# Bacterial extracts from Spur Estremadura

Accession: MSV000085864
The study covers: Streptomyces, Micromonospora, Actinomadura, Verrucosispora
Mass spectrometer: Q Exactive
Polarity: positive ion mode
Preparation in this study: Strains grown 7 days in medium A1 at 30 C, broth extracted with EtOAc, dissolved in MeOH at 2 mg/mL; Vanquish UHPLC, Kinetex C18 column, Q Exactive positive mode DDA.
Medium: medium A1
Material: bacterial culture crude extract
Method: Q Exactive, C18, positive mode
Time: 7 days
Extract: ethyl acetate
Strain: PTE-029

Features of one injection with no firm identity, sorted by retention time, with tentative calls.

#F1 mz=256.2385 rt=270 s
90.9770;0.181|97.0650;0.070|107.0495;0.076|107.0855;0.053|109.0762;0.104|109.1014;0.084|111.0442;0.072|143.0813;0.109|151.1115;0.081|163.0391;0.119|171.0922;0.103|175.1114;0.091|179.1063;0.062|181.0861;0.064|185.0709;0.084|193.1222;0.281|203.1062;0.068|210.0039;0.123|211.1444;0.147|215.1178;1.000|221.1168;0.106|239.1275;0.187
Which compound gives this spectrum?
Small ions: 109.1014 C8H13+, 97.0650 C6H9O+.

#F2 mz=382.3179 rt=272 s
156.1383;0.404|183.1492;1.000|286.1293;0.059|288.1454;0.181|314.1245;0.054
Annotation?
Not annotated.

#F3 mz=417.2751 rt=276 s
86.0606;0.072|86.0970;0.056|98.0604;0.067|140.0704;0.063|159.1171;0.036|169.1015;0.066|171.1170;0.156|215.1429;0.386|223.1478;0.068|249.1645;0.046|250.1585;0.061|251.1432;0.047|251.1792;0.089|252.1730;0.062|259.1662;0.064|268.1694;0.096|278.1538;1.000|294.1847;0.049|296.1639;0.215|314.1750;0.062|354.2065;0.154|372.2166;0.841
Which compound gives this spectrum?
Losses from the precursor: C2H7N to 372.2166. Small ions: 171.1170 C13H15+, 169.1015 C13H13+, 98.0604 C5H8NO+, 86.0970 C5H12N+, 86.0606 C4H8NO+.

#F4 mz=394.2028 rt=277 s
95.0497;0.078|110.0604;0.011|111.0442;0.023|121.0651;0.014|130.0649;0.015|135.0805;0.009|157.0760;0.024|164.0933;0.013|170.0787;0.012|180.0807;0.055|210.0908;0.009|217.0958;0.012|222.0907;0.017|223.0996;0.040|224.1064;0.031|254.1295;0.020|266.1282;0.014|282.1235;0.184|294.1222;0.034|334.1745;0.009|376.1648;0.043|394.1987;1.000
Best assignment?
Small ions: 157.0760 C10H9N2+, 130.0649 C9H8N+, 121.0651 C8H9O+, 111.0442 C6H7O2+, 110.0604 C6H8NO+, 95.0497 C6H7O+.

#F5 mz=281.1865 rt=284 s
121.0650;0.606 "C8H9O+"|138.0913;0.082 "C8H12NO+"|177.0910;0.188 "C11H13O2+"|180.1018;0.152 "C10H14NO2+"|194.1175;0.748 "C11H16NO2+ (C4H9NO lost)"|197.0679;0.032|236.1279;1.000 "C13H18NO3+ (C2H7N lost)"
What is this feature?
Best ion formula, uncertain: C15H25N2O3+.

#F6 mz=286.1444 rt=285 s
95.0861;0.038|98.0604;0.105 "C5H8NO+"|101.0599;0.064 "C5H9O2+"|105.0704;0.036|111.0808;0.050 "C7H11O+"|113.0600;0.177 "C6H9O2+"|120.0809;0.525 "C8H10N+"|123.0804;0.206 "C8H11O+"|130.0649;0.063 "C9H8N+"|158.0599;0.068 "C10H8NO+"|169.1223;0.051|171.0804;0.195 "C12H11O+"|188.1064;0.122 "C12H14NO+ (C5H6O2 lost)"|195.0808;0.051 "C14H11O+ (C3H9NO2 lost)"|213.0908;0.895 "C14H13O2+ (C3H7NO lost)"|217.1347;0.040|230.1177;0.280 "C14H16NO2+ (C3H4O lost)"|244.1331;0.262 "C15H18NO2+ (C2H2O lost)"|245.1284;1.000|251.1215;0.051|251.1634;0.077|286.1425;0.175 "C17H20NO3+ (precursor)"
Identity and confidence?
The ion is C17H20NO3+.

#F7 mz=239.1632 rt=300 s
101.0601;0.123 "C5H9O2+"|121.0649;0.088 "C8H9O+"|121.1013;0.239 "C9H13+"|123.0806;1.000 "C8H11O+"|138.0913;0.078|139.1116;0.066 "C9H15O+"|161.0961;0.046 "C11H13O+ (C3H10O2 lost)"|163.0753;0.034|163.1116;0.110 "C11H15O+ (C3H8O2 lost)"|179.1065;0.144 "C11H15O2+ (C3H8O lost)"|181.1222;0.069 "C11H17O2+ (C3H6O lost)"|185.1322;0.031|194.1173;0.089|203.1427;0.034
Annotation?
Ion C14H23O3+, likely [M+H]+ of C14H22O3; structure open.

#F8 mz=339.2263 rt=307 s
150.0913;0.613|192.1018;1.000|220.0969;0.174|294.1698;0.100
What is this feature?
Candidate ion formulas, none certain: C18H31N2O4+ (83% of fragment height).

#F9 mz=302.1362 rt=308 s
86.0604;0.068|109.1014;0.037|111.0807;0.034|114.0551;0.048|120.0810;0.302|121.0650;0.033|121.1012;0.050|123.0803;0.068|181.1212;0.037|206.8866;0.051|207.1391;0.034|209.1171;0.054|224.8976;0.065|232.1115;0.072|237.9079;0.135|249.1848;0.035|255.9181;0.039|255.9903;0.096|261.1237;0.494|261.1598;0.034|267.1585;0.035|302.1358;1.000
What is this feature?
Small ions: 121.1012 C9H13+, 121.0650 C8H9O+, 120.0810 C8H10N+, 114.0551 C5H8NO2+, 111.0807 C7H11O+, 109.1014 C8H13+, 86.0604 C4H8NO+. Possible markers: 120.0810 (phenylalanine immonium).

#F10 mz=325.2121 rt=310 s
81.0705;0.109 "C6H9+"|90.9774;0.114|107.0859;0.105 "C8H11+"|109.1016;0.106 "C8H13+"|111.0808;0.130 "C7H11O+"|121.0649;0.117 "C8H9O+"|121.1014;0.124 "C9H13+"|123.0805;0.268 "C8H11O+"|130.0654;0.123 "C9H8N+"|133.1015;0.145 "C10H13+"|135.0806;0.109 "C9H11O+"|150.0912;0.484 "C9H12NO+"|151.0753;0.323 "C9H11O2+"|178.0860;1.000 "C10H12NO2+"|206.0816;0.132|207.1396;0.119|224.1288;0.251 "C12H18NO3+"|252.1599;0.178 "C14H22NO3+ (C3H7NO lost)"|262.1900;0.102|280.1540;0.234 "C15H22NO4+ (C2H7N lost)"|289.1794;0.173|307.1882;0.316
What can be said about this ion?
Best ion formula, uncertain: C17H29N2O4+.

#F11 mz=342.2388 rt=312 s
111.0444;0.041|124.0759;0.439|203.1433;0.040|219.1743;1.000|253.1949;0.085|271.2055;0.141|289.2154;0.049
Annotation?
Candidate ion formulas, none certain: C17H32N3O4+ (92% of fragment height). Top candidate: [M+H]+ of C17H31N3O4. Under C17H32N3O4+: fragment formulas: 219.1743 C15H23O+, 203.1433 C14H19O+, 124.0759 C7H10NO+, 111.0444 C6H7O2+.

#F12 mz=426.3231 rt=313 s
81.0704;0.034|87.0446;0.337 "C4H7O2+"|107.0860;0.030|147.1171;0.035|159.1170;0.031|205.1429;0.087 "C10H21O4+"|213.1636;0.068 "C16H21+"|241.1951;0.036|319.2408;0.061|337.2540;0.087 "C24H33O+ (H11NO4 lost)"|355.2631;1.000 "C24H35O2+ (H9NO3 lost)"|373.2738;0.211 "C24H37O3+ (2 H2O + NH3 lost)"
Which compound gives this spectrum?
[M+NH4]+ of C24H40O5; best candidate, uncertain: Muricholic acid, CC(CCC(=O)O)C1CCC2C3C(O)C(O)C4CC(O)CCC4(C)C3CCC12C. Class: Steroids and steroid derivatives.
Chance of each structure for C24H40O5 [M+NH4]+: Muricholic acid, CC(CCC(=O)O)C1CCC2C3C(O)C(O)C4CC(O)CCC4(C)C3CCC12C 69%; CC(CCC(=O)O)C1CCC2C3C(O)CC4CC(O)CCC4(C)C3C(O)CC12C 5%; not listed 26%

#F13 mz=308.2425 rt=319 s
81.0705;0.133 "C6H9+"|87.0444;0.096 "C4H7O2+"|97.0652;0.054 "C6H9O+"|99.0809;0.455 "C6H11O+"|101.0963;0.097 "C6H13O+"|105.0701;0.065 "C8H9+"|115.0756;0.334 "C6H11O2+"|117.0911;0.179 "C6H13O2+"|135.0916;0.043|157.1223;1.000 "C9H17O2+"|175.1328;0.085 "C9H19O3+"|205.0007;0.070|206.0046;0.098|215.1643;0.037|220.9065;0.033|224.0149;0.038|226.0535;0.058|244.0636;0.102|245.1570;0.066|267.0663;0.042|291.2164;0.602 "C15H31O5+ (NH3 lost)"
Which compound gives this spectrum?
Ion C15H34NO5+, likely [M+NH4]+ of C15H30O5; structure open.

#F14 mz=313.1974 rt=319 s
81.0705;0.045 "C6H9+"|83.0860;0.026 "C6H11+"|93.0704;0.032 "C7H9+"|95.0859;0.029 "C7H11+"|107.0857;0.028 "C8H11+"|109.1016;0.060 "C8H13+"|111.0807;0.022 "C7H11O+"|121.1013;0.027 "C9H13+"|125.0962;0.030 "C8H13O+"|133.1012;0.022 "C10H13+"|135.1169;0.022 "C10H15+"|147.1167;0.022 "C11H15+"|173.1171;0.023 "C9H17O3+"|192.9110;0.029|220.9052;0.023|248.9002;0.077|266.9113;0.042|271.1513;0.092 "C12H24NaO5+ (C3H6 lost)"|277.2164;0.077|295.2264;0.029|298.0469;0.113|313.1981;1.000 "C15H30NaO5+ (precursor)"
Annotation?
Ion C15H30NaO5+, likely [M+Na]+ of C15H30O5; structure open. Another ion of the same compound would help confirm this.

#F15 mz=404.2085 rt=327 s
76.0947;0.061|81.0340;0.055 "C5H5O+"|83.0497;0.106 "C5H7O+"|85.0287;0.048 "C4H5O2+"|91.0547;1.000 "C7H7+"|95.0860;0.060 "C7H11+"|105.0338;0.114 "C7H5O+"|107.0495;0.115 "C7H7O+"|111.0443;0.249 "C6H7O2+"|120.0813;0.116|121.0650;0.323 "C8H9O+"|129.0545;0.086 "C6H9O3+"|138.0913;0.177|147.0653;0.277 "C6H11O4+"|180.1016;0.177 "C10H14NO2+"|233.1283;0.094|249.1605;0.136|253.1060;0.062 "C13H17O5+"|291.1701;0.429|304.3596;0.062|359.1485;0.111 "C20H23O6+ (C2H7N lost)"|404.2073;0.143 "C22H30NO6+ (precursor)"
Which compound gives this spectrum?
Best ion formula, uncertain: C22H30NO6+.
